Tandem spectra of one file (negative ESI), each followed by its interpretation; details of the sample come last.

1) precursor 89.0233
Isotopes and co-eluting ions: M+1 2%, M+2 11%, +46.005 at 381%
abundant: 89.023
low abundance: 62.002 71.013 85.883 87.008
Tentative composition C3H5O3-. Elutes at 2.9 min. CE 30.

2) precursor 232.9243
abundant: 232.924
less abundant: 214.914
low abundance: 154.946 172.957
Likely inorganic or metal-containing ion. Confidence 0.80. Elutes at 2.9 min. CE 30.

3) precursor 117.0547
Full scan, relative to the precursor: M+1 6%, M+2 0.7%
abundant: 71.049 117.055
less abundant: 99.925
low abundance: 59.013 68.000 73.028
Neutral losses: CH2O2 to 71.049. Formula: undetermined. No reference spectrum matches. Elutes at 2.9 min. CE 30.

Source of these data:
Source: Mus musculus
MS platform: Thermo Q Exactive HF-X Orbitrap
Treatment: fasting 18 h
Material: Liver
Extract: acetonitrile/methanol/water 4/4/2
Genotype: hepatic Pptc7 knockout
Method: HILIC negative mode
Data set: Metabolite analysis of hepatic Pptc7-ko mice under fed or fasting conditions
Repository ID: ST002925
